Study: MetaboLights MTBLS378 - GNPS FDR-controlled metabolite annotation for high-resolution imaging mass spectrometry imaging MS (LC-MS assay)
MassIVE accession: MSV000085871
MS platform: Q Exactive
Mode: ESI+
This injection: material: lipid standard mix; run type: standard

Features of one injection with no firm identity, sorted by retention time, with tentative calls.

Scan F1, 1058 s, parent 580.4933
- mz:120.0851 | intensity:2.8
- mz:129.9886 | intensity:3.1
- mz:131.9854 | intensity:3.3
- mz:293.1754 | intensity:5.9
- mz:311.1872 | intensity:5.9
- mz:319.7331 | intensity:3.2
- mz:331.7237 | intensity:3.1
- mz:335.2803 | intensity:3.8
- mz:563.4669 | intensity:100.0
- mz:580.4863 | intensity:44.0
Ion formula probably C35H66NO5+. A better scan would help confirm this.
Peak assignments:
  563.4669 C35H63O5+ (NH3 lost)
  293.1754 C17H25O4+

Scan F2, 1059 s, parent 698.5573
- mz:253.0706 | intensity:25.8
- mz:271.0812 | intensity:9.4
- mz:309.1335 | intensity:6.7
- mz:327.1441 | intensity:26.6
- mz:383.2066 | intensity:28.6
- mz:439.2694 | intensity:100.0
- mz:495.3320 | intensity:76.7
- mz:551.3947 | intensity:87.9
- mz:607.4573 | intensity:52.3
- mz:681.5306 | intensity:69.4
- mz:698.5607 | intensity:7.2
Ion formula probably C40H76NO8+. A better scan would help confirm this. Much of the strong signal is not assigned to this ion.

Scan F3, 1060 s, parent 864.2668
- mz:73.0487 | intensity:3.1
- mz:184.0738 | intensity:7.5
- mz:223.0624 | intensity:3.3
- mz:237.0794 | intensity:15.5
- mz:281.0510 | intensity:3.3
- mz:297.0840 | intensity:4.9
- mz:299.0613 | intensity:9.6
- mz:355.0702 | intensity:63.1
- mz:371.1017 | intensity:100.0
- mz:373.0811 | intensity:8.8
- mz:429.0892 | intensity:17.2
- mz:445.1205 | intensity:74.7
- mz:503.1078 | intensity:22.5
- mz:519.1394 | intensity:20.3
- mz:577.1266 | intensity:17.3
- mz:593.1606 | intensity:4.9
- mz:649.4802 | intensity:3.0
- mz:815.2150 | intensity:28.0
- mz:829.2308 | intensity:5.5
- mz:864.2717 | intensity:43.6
Reads as siloxane background ion.

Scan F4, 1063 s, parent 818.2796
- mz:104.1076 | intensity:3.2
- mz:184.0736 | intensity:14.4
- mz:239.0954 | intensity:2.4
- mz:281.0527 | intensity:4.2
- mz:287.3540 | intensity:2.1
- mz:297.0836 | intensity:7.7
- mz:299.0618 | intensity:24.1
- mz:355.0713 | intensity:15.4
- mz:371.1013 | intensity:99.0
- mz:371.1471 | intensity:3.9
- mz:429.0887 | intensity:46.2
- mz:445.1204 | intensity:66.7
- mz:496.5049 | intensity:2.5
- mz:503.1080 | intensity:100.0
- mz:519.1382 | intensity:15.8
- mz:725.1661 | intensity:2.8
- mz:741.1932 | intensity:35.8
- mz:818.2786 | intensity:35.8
Reads as siloxane background ion. A better scan would help confirm this.

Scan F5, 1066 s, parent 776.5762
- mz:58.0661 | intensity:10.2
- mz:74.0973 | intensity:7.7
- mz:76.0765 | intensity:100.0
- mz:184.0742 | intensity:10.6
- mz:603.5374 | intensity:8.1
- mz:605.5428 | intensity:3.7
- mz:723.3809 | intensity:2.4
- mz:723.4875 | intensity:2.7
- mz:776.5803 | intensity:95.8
Ion formula probably C42H81NO9P+. What was isolated is the M+2 isotope of that ion.

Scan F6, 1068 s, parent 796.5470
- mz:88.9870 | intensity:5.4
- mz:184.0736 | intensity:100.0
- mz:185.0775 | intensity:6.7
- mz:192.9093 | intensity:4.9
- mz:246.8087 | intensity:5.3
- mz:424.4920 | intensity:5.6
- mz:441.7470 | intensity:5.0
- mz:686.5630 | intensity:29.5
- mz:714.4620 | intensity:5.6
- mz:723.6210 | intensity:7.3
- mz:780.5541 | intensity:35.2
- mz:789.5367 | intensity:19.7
Ion C44H79NO9P+, likely [M+H]+ of C44H78NO9P; structure open.
Peak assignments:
  88.9870 C2HO4+

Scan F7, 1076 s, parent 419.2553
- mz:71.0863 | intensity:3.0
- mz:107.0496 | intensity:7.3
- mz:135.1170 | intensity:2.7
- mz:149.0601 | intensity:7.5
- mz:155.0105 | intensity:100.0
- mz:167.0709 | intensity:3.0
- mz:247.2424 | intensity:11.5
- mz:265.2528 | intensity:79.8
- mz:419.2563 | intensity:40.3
Ion formula probably C21H40O6P+. Class: Glycerophospholipids.
Peak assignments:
  419.2563 precursor
  265.2528 C18H33O+
  247.2424 C18H31+
  155.0105 C3H8O5P+
  149.0601 C9H9O2+
  107.0496 C7H7O+

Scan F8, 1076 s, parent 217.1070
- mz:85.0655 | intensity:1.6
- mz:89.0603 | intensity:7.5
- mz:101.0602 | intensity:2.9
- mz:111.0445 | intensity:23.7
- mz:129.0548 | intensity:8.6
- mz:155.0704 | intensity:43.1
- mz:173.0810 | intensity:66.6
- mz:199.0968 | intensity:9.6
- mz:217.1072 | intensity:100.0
Tentatively Lactone G (AA-DEG), O=C1CCCCC(=O)OCCOCCO1 (C10H16O5, [M+H]+).
Peak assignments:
  217.1072 precursor
  199.0968 C10H15O4+ (H2O lost)
  173.0810 C8H13O4+ (C2H4O lost)
  155.0704 C8H11O3+ (C2H6O2 lost)
  129.0548 C6H9O3+ (C4H8O2 lost)
  111.0445 C6H7O2+
  101.0602 C5H9O2+
  89.0603 C4H9O2+
Ranked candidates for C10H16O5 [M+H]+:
  0.62 Lactone G (AA-DEG), O=C1CCCCC(=O)OCCOCCO1
  0.38 something else

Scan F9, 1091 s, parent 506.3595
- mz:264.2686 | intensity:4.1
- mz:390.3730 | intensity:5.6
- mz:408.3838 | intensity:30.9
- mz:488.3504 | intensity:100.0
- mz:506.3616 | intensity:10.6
Ion C26H53NO6P+, likely [M+H]+ of C26H52NO6P; structure open. Class: Sphingolipids.
Peak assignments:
  506.3616 precursor
  488.3504 C26H51NO5P+ (H2O lost)
  408.3838 C26H50NO2+ (H3PO4 lost)
  264.2686 C18H34N+

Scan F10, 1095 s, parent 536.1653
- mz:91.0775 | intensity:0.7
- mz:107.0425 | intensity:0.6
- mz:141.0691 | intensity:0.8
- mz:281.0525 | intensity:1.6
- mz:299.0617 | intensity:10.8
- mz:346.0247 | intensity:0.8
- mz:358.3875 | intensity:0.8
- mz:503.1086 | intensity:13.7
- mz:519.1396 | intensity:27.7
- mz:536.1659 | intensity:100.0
Reads as siloxane background ion. A better scan would help confirm this.

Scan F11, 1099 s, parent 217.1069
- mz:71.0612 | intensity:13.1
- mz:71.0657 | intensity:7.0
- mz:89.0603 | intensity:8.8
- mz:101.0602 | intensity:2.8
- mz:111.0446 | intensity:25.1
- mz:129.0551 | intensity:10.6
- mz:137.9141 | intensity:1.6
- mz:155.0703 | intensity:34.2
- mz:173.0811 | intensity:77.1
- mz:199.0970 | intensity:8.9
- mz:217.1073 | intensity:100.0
Ion formula probably C10H17O5+. A better scan would help confirm this.
Peak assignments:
  217.1073 precursor
  199.0970 C10H15O4+ (H2O lost)
  173.0811 C8H13O4+ (C2H4O lost)
  155.0703 C8H11O3+ (C2H6O2 lost)
  129.0551 C6H9O3+ (C4H8O2 lost)
  111.0446 C6H7O2+
  89.0603 C4H9O2+
Ranked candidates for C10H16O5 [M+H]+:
  0.45 Lactone G (AA-DEG), O=C1CCCCC(=O)OCCOCCO1
  0.55 something else

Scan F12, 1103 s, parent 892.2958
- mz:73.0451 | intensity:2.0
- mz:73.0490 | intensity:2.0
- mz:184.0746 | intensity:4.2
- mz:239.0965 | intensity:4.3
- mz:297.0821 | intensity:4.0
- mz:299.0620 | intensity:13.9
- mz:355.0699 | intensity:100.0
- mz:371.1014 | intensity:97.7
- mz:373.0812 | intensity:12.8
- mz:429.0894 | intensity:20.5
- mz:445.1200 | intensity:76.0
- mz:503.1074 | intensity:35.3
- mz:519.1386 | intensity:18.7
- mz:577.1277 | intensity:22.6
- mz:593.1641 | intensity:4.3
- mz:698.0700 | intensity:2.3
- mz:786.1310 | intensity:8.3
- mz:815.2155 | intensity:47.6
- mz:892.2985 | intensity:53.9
Reads as siloxane background ion.

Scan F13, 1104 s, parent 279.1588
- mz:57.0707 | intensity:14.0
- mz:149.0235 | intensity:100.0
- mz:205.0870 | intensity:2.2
Ion formula probably C16H23O4+.
Peak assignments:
  149.0235 C8H5O3+
  57.0707 C4H9+

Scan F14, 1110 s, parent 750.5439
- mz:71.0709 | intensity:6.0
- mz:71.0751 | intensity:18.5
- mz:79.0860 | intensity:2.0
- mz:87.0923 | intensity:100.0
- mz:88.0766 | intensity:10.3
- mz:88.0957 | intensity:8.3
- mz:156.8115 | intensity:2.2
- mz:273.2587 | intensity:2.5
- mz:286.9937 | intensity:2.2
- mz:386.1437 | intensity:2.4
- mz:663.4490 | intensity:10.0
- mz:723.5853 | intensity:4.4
Ion formula probably C43H77NO7P+. A better scan would help confirm this. Much of the strong signal is not assigned to this ion.

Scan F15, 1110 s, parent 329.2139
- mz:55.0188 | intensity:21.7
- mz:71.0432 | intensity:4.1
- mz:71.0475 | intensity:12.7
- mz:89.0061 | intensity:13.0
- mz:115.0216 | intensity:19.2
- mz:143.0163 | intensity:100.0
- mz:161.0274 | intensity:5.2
Ion formula probably C18H33O3S+.
Peak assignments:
  161.0274 C6H9O3S+
  143.0163 C6H7O2S+
  115.0216 C5H7OS+
  89.0061 C3H5OS+
  55.0188 C3H3O+
Ranked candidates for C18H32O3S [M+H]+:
  0.14 C=CC(=O)SCCC(=O)OCCCCCCCCCCCC (in silico)
  0.86 something else

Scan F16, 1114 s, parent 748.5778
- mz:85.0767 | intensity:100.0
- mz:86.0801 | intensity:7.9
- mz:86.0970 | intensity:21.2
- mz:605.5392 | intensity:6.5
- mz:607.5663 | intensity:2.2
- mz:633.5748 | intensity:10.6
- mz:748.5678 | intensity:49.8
Fragments with one fitting formula: 86.0970 C5H12N+, 85.0767 C4H9N2+. Often a marker: 86.0970 (leucine or isoleucine immonium); isomers are possible. No formula scored well. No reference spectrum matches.

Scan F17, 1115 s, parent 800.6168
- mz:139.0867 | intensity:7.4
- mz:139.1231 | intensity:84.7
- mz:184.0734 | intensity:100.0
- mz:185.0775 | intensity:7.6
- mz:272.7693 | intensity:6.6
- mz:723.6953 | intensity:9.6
Ion formula probably C45H87NO8P+.

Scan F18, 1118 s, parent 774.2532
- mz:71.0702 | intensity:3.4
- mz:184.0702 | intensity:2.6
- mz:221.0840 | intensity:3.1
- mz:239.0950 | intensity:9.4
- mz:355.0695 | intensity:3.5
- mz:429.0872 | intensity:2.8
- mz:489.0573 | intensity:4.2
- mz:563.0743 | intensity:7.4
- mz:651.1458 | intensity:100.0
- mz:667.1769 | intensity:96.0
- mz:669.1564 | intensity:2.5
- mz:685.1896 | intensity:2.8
Reads as siloxane background ion. A better scan would help confirm this.

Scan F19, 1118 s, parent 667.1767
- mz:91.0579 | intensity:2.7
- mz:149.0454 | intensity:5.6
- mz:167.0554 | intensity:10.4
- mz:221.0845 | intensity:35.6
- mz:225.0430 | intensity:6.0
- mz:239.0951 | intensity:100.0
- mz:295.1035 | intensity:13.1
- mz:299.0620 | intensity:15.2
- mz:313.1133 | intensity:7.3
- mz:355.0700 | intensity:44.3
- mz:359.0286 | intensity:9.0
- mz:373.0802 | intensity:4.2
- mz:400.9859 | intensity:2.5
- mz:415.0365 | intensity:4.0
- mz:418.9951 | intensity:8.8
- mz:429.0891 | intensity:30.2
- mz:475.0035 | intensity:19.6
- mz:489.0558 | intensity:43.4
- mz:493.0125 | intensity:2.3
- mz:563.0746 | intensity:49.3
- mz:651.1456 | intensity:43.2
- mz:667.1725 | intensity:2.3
Reads as siloxane background ion.

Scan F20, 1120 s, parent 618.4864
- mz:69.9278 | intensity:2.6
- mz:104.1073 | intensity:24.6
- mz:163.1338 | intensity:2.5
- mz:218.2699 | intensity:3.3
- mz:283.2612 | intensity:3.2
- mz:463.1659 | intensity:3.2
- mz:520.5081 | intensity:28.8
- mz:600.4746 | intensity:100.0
Neutral losses: H2O to 600.4746, H3PO4 to 520.5081. Formula candidates: C34H69NO6P+ (score 0.82, explains 76%). If right, neutral C34H68NO6P, [M+H]+. If C34H69NO6P+: assigned ions: 600.4746 C34H67NO5P+, 520.5081 C34H66NO2+, 104.1073 C5H14NO+. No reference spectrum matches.

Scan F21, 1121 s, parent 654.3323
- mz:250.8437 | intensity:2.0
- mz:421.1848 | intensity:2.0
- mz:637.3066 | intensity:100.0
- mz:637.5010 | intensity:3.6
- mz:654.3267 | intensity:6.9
Ion formula probably C33H54NO8P2+. A better scan would help confirm this.
Peak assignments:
  654.3267 precursor
  637.3066 C33H51O8P2+ (NH3 lost)
Ranked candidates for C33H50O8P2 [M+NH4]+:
  0.34 CC(C)(C)c1ccc(OP2(=O)OCC3(CO2)COP(=O)(Oc2ccc(C(C)(C)C)cc2C(C)(C)C)OC3)c(C(C)(C)C)c1
  0.66 something else

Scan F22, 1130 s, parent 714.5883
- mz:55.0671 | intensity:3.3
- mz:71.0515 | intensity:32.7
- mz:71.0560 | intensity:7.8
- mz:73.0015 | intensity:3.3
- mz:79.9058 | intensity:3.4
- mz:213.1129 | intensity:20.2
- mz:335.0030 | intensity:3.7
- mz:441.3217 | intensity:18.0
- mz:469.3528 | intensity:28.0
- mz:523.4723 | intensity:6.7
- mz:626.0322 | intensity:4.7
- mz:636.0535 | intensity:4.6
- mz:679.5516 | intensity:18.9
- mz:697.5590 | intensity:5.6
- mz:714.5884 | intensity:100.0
Ion formula probably C41H80NO8+. A better scan would help confirm this.
Peak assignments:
  714.5884 precursor
  679.5516 C41H75O7+ (H2O + NH3 lost)
  523.4723 C33H63O4+
  469.3528 C27H49O6+
  441.3217 C25H45O6+
  213.1129 C11H17O4+
